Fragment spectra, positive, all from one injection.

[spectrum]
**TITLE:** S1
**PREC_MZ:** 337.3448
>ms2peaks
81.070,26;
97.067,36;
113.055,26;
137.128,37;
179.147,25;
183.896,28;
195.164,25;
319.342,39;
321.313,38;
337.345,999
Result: Tentative composition C23H45O+. A better scan would help confirm this. Eluted at 8.6 min.

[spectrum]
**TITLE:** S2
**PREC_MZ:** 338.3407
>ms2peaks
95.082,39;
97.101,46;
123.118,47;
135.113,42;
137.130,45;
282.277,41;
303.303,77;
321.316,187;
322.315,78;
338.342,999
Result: C22H44NO+; most likely C22H43NO as [M+H]+. No structure assigned. Eluted at 8.3 min.

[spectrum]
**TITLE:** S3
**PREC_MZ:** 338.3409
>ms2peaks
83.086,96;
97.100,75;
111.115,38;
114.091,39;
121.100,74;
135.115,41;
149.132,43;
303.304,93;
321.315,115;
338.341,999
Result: A weak lead: FA 22:1 amide, C22H43NO, [M+H]+. Eluted at 8.4 min.
Peak assignments: 83.086: C6H11+; 97.100: C7H13+; 114.091: C6H12NO+; 149.132: C11H17+; 303.304: C22H39+ (H2O + NH3 lost); 321.315: C22H41O+ (NH3 lost); 338.341: C22H44NO+ (precursor)

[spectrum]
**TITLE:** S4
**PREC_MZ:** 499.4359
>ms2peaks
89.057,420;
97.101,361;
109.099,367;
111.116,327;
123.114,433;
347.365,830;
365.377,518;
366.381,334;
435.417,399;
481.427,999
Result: Tentative composition C30H59O5+. A better scan would help confirm this. Eluted at 8.7 min.
Peak assignments: 97.101: C7H13+; 111.116: C8H15+; 347.365: C25H47+; 365.377: C25H49O+; 435.417: C29H55O2+ (CH2O2 + H2O lost); 481.427: C30H57O4+ (H2O lost)

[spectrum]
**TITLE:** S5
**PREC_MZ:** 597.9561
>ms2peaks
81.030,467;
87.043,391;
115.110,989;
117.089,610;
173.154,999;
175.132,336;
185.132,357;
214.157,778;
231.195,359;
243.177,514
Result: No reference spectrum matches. No formula scored well. Low-mass fragments fit 173.154 C10H21O2+, 87.043 C4H7O2+. Eluted at 8.7 min.

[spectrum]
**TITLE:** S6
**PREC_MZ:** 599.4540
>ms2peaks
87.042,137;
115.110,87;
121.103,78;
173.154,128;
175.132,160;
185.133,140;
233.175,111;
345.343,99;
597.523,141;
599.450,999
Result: Tentative composition C34H63O8+. A better scan would help confirm this. Eluted at 8.6 min.

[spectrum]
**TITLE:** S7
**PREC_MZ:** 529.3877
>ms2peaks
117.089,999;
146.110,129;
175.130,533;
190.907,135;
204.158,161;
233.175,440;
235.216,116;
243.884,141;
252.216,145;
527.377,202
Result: Tentative composition C33H53O5+. A better scan would help confirm this. Much of the strong signal is not assigned to this ion. Eluted at 8.7 min.

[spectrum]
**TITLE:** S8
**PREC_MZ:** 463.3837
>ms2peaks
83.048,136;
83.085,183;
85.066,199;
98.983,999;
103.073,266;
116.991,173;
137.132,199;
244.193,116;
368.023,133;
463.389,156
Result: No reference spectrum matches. No formula scored well. Low-mass fragments fit 137.132 C10H17+, 85.066 C5H9O+, 83.085 C6H11+. Eluted at 8.5 min.

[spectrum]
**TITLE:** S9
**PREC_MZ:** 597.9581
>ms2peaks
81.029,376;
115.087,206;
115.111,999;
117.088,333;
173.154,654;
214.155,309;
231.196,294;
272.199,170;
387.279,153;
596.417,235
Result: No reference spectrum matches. No formula scored well. Low-mass fragments fit 173.154 C10H21O2+, 115.087 C5H11N2O+. Eluted at 8.7 min.

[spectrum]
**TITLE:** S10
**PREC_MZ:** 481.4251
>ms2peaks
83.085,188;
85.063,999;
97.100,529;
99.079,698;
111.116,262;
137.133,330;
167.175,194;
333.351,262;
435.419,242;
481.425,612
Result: The ion is C30H57O4+. This ion alone may not settle the call. Eluted at 8.7 min.

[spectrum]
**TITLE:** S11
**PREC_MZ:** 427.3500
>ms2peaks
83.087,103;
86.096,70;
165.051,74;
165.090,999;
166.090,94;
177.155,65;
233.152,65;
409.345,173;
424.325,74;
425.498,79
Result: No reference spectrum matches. No formula scored well. Low-mass fragments fit 86.096 C5H12N+. Eluted at 8.1 min.

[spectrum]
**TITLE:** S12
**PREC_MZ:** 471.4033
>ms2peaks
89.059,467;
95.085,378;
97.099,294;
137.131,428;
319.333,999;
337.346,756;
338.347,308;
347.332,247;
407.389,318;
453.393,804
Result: C28H55O5+; most likely C28H54O5 as [M+H]+. No structure assigned. Eluted at 8.3 min.
Peak assignments: 95.085: C7H11+; 337.346: C23H45O+; 407.389: C27H51O2+ (CH2O2 + H2O lost); 453.393: C28H53O4+ (H2O lost)

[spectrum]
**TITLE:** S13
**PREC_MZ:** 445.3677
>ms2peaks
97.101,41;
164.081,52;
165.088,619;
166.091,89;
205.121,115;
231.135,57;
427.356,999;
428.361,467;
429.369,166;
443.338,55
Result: The ion is C29H49O3+. A better scan would help confirm this. Eluted at 8.1 min.

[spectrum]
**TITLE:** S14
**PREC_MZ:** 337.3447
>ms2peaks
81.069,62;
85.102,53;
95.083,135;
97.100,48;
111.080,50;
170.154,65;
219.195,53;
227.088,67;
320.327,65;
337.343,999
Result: Tentative composition C23H45O+. A better scan would help confirm this. Eluted at 8.6 min.

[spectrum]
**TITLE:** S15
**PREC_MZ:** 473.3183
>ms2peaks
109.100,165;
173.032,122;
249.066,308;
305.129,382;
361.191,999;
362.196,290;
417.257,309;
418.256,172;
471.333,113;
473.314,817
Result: C29H46O3P+; most likely C29H45O3P as [M+H]+. No structure assigned. A better scan would help confirm this. Eluted at 8.4 min.
Peak assignments: 249.066: C13H14O3P+; 305.129: C17H22O3P+; 361.191: C21H30O3P+; 473.314: C29H46O3P+ (precursor)
Possible structures for C29H45O3P [M+H]+ (probability): 24% bis(2,4-ditert-butylphenyl) methyl phosphite, COP(Oc1ccc(C(C)(C)C)cc1C(C)(C)C)Oc1ccc(C(C)(C)C)cc1C(C)(C)C; 7% CC(C)(C)c1ccc(OP(C)(=O)Oc2ccc(C(C)(C)C)cc2C(C)(C)C)c(C(C)(C)C)c1; 3% Cc1cc(C(C)(C)C)c(OP(O)Oc2ccc(C(C)(C)C)cc2C(C)(C)C)c(C(C)(C)C)c1; 66% none of these

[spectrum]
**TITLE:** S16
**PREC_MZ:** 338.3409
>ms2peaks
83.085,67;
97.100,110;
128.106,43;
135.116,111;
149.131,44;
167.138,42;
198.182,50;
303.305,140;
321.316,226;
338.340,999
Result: A weak lead: FA 22:1 amide, C22H43NO, [M+H]+. Eluted at 8.4 min.
Peak assignments: 83.085: C6H11+; 97.100: C7H13+; 128.106: C7H14NO+; 135.116: C10H15+; 149.131: C11H17+; 303.305: C22H39+ (H2O + NH3 lost); 321.316: C22H41O+ (NH3 lost); 338.340: C22H44NO+ (precursor)

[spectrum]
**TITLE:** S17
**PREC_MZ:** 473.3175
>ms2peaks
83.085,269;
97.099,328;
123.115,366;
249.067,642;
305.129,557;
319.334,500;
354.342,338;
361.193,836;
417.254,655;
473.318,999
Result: C29H46O3P+; most likely C29H45O3P as [M+H]+. No structure assigned. Likely class: Benzene and substituted derivatives. A better scan would help confirm this. Eluted at 8.4 min.
Peak assignments: 83.085: C6H11+; 249.067: C13H14O3P+; 305.129: C17H22O3P+; 319.334: C23H43+; 361.193: C21H30O3P+; 417.254: C25H38O3P+ (C4H8 lost); 473.318: C29H46O3P+ (precursor)
Possible structures for C29H45O3P [M+H]+ (probability): 24% bis(2,4-ditert-butylphenyl) methyl phosphite, COP(Oc1ccc(C(C)(C)C)cc1C(C)(C)C)Oc1ccc(C(C)(C)C)cc1C(C)(C)C; 7% CC(C)(C)c1ccc(OP(C)(=O)Oc2ccc(C(C)(C)C)cc2C(C)(C)C)c(C(C)(C)C)c1; 3% Cc1cc(C(C)(C)C)c(OP(O)Oc2ccc(C(C)(C)C)cc2C(C)(C)C)c(C(C)(C)C)c1; 66% none of these

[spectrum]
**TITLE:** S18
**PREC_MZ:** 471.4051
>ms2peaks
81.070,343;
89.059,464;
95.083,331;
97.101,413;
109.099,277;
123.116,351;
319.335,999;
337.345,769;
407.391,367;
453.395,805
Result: C28H55O5+; most likely C28H54O5 as [M+H]+. No structure assigned. Eluted at 8.3 min.
Peak assignments: 81.070: C6H9+; 97.101: C7H13+; 123.116: C9H15+; 319.335: C23H43+; 337.345: C23H45O+; 453.395: C28H53O4+ (H2O lost)

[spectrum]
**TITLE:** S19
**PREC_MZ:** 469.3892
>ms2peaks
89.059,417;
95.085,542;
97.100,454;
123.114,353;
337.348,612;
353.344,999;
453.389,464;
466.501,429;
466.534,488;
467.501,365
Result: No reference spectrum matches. No formula scored well. Neutral losses: C5H8O4 to 337.348. Low-mass fragments fit 95.085 C7H11+, 89.059 C4H9O2+. Often a marker: 89.059 (polyethylene glycol unit); isomers are possible. Eluted at 8.3 min.

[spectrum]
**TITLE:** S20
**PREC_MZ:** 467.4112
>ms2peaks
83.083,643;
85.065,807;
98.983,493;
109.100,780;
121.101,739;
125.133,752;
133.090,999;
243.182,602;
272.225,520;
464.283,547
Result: Tentative composition C29H55O4+. A better scan would help confirm this. Eluted at 8.4 min.

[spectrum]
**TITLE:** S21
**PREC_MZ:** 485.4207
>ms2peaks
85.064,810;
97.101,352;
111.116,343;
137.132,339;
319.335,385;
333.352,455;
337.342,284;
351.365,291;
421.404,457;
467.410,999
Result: C29H57O5+; most likely C29H56O5 as [M+H]+. No structure assigned. Eluted at 8.5 min.
Peak assignments: 85.064: C5H9O+; 97.101: C7H13+; 111.116: C8H15+; 137.132: C10H17+; 319.335: C23H43+; 333.352: C24H45+; 421.404: C28H53O2+ (CH2O2 + H2O lost); 467.410: C29H55O4+ (H2O lost)

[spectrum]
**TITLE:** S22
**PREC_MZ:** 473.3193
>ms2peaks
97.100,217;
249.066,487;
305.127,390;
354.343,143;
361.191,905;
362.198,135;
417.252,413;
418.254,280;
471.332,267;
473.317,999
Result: C29H46O3P+; most likely C29H45O3P as [M+H]+. No structure assigned. Likely class: Benzene and substituted derivatives. A better scan would help confirm this. Eluted at 8.4 min.
Peak assignments: 97.100: C7H13+; 249.066: C13H14O3P+; 361.191: C21H30O3P+; 362.198: C21H31O3P+•; 417.252: C25H38O3P+ (C4H8 lost); 473.317: C29H46O3P+ (precursor)
Possible structures for C29H45O3P [M+H]+ (probability): 24% bis(2,4-ditert-butylphenyl) methyl phosphite, COP(Oc1ccc(C(C)(C)C)cc1C(C)(C)C)Oc1ccc(C(C)(C)C)cc1C(C)(C)C; 7% CC(C)(C)c1ccc(OP(C)(=O)Oc2ccc(C(C)(C)C)cc2C(C)(C)C)c(C(C)(C)C)c1; 3% Cc1cc(C(C)(C)C)c(OP(O)Oc2ccc(C(C)(C)C)cc2C(C)(C)C)c(C(C)(C)C)c1; 66% none of these

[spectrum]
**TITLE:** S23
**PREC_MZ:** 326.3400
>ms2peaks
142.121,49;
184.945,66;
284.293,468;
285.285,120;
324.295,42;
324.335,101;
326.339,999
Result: The ion is C21H44NO+. A better scan would help confirm this. Eluted at 8.4 min.
Peak assignments: 284.293: C18H38NO+ (C3H6 lost)
Possible structures for C21H43NO [M+H]+ (probability): 9% N-propan-2-yloctadecanamide, CCCCCCCCCCCCCCCCCC(=O)NC(C)C; 6% 16-methyl-N-propan-2-ylheptadecanamide, CC(C)CCCCCCCCCCCCCCC(=O)NC(C)C; 85% none of these

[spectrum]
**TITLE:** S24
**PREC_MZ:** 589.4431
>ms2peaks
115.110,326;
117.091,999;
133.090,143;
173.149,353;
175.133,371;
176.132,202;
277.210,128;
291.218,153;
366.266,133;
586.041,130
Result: Tentative composition C36H61O6+. A better scan would help confirm this. Eluted at 8.7 min.

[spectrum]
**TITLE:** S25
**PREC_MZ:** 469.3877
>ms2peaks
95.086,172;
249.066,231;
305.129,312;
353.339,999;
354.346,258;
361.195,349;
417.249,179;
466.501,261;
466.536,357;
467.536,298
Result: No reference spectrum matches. No formula scored well. Low-mass fragments fit 95.086 C7H11+. Eluted at 8.4 min.

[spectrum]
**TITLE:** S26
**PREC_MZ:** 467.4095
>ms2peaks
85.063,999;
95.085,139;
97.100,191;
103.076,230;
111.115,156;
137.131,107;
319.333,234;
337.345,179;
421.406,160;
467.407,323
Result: Tentative composition C29H55O4+. A better scan would help confirm this. Eluted at 8.5 min.

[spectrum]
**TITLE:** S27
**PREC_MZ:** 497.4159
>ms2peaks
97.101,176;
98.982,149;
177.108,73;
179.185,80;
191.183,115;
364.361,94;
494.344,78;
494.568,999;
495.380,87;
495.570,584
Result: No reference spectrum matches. No formula scored well. Low-mass fragments fit 97.101 C7H13+. Eluted at 8.1 min.

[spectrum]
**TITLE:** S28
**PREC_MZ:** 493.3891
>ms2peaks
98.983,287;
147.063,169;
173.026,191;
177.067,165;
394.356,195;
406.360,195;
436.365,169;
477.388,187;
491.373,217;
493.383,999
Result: Tentative composition C28H54NaO5+. This ion alone may not settle the call. Eluted at 8.3 min.

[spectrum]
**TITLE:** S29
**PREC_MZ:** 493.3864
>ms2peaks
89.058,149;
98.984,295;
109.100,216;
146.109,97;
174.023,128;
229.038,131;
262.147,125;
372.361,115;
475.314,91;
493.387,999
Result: The ion is C28H54NaO5+. This ion alone may not settle the call. Eluted at 8.3 min.

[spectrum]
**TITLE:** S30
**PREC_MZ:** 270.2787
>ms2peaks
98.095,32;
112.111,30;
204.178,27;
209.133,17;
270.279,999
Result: C17H36NO+; most likely C17H35NO as [M+H]+. No structure assigned. Eluted at 8.2 min.
Peak assignments: 98.095: C6H12N+; 112.111: C7H14N+; 270.279: C17H36NO+ (precursor)
Possible structures for C17H35NO [M+H]+ (probability): 23% 1-oxido-1-undecylazepan-1-ium, CCCCCCCCCCC[N+]1([O-])CCCCCC1; 11% 1-dodecyl-1-oxidopiperidin-1-ium, CCCCCCCCCCCC[N+]1([O-])CCCCC1; 5% 2,6-dimethyl-4-undecylmorpholine, CCCCCCCCCCCN1CC(C)OC(C)C1; 61% none of these

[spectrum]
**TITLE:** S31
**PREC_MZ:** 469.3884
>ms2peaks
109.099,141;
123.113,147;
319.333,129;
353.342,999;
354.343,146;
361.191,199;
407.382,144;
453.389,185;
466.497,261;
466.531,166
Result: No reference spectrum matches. No formula scored well. Eluted at 8.4 min.

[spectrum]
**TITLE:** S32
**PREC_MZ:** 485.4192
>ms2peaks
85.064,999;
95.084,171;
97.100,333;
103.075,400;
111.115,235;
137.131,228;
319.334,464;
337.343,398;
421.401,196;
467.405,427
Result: Tentative composition C29H57O5+. This ion alone may not settle the call. Eluted at 8.5 min.
Peak assignments: 85.064: C5H9O+; 97.100: C7H13+; 103.075: C5H11O2+; 319.334: C23H43+; 421.401: C28H53O2+ (CH2O2 + H2O lost)

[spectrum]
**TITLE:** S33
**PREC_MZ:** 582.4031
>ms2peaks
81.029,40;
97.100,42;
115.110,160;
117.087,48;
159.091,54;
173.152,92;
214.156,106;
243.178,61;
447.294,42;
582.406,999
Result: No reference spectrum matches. No formula scored well. Low-mass fragments fit 159.091 C10H11N2+. Often a marker: 159.091 (tryptophan immonium); isomers are possible. Eluted at 8.5 min.

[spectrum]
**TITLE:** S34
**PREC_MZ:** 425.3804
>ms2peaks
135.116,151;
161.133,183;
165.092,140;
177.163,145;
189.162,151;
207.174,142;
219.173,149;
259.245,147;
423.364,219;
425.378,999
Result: The ion is C30H49O+. A better scan would help confirm this. Eluted at 8.8 min.

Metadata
Organism or sample type: Homo sapiens
Instrument: maXis
Study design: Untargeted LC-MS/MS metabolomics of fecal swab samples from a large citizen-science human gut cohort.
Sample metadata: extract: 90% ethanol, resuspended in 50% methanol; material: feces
Title: AmericanGut3K dataset
Keywords: Fecal
Repository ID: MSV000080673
